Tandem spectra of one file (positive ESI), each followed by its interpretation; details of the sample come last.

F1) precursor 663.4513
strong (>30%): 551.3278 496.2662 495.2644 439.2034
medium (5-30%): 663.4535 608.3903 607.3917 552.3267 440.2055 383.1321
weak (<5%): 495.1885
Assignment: Likely Tris(2,4-di-tert-butylphenyl)phosphate, CC(C)(C)c1ccc(OP(=O)(Oc2ccc(C(C)(C)C)cc2C(C)(C)C)Oc2ccc(C(C)(C)C)cc2C(C)(C)C)c(C(C)(C)C)c1 (C42H63O4P, [M+H]+). Likely class: Organic phosphoric acids and derivatives. Observed at 14.6 min.
Ranked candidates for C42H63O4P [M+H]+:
Tris(2,4-di-tert-butylphenyl)phosphate, CC(C)(C)c1ccc(OP(=O)(Oc2ccc(C(C)(C)C)cc2C(C)(C)C)Oc2ccc(C(C)(C)C)cc2C(C)(C)C)c(C(C)(C)C)c1 0.84
something else 0.16
Peak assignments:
m/z 439.2034 C26H32O4P+
m/z 495.2644 C30H40O4P+
m/z 551.3278 C34H48O4P+
m/z 607.3917 C38H56O4P+
m/z 663.4535 precursor

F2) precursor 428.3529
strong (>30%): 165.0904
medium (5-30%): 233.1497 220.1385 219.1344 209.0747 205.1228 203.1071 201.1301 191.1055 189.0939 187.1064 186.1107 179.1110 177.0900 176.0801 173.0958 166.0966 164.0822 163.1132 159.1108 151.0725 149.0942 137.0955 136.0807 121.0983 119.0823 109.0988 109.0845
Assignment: Tentative composition C28H46NO2+. Observed at 13.9 min.
Peak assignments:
m/z 137.0955 C9H13O+
m/z 149.0942 C10H13O+
m/z 163.1132 C11H15O+
m/z 165.0904 C10H13O2+
m/z 173.0958 C12H13O+
m/z 177.0900 C11H13O2+
m/z 191.1055 C12H15O2+
m/z 203.1071 C13H15O2+
m/z 205.1228 C13H17O2+

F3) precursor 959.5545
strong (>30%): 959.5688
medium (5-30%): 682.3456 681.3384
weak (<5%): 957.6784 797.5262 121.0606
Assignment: A weak lead: PI 42:7, C51H85O13P, [M+Na]+. This ion alone may not settle the call. Observed at 11.6 min.
Peak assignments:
m/z 121.0606 C6H10NaO+
m/z 959.5688 precursor

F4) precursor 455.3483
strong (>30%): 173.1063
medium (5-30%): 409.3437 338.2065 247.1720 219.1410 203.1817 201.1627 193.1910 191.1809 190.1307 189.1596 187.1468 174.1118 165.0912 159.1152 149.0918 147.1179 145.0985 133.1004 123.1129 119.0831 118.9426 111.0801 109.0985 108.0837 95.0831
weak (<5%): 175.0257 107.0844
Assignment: Tentative composition C30H47O3+. Much of the strong signal is not assigned to this ion. Observed at 8.0 min.

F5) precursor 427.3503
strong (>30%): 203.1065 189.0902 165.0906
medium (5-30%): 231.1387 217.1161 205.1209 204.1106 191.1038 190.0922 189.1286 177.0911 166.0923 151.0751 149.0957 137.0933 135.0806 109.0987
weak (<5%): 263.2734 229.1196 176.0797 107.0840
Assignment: Tentative composition C24H47N2O4+. This spectrum alone may not be enough to confirm it. Observed at 8.5 min.
Peak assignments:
m/z 107.0840 C8H11+
m/z 135.0806 C9H11O+
m/z 137.0933 C4H13N2O3+
m/z 149.0957 C10H13O+
m/z 151.0751 C9H11O2+
m/z 165.0906 C10H13O2+
m/z 177.0911 C11H13O2+
m/z 189.0902 C12H13O2+
m/z 189.1286 C13H17O+
m/z 191.1038 C7H15N2O4+
m/z 203.1065 C13H15O2+
m/z 205.1209 C13H17O2+
m/z 217.1161 C9H17N2O4+
m/z 231.1387 C15H19O2+
m/z 263.2734 C19H35+

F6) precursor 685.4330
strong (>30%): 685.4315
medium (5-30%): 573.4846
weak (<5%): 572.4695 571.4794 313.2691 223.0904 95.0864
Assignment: Ion formula C42H63NaO4P+; adduct and structure open. This ion alone may not settle the call. Observed at 14.6 min.

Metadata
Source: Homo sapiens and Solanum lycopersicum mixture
Mass spectrometer: maXis
Sample metadata: serum percent: 50; material: mixture of human serum (NIST SRM 1950), human fecal extracts and tomato seedling extract; extract: 70/30 methanol/water, SPE Oasis HLB
Study: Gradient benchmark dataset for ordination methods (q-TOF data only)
Keywords: Non targeted LC-MS/MS, metabolomics, Benchmarking dataset, Gradient benchmarking dataset, Pyramid benchmarking dataset
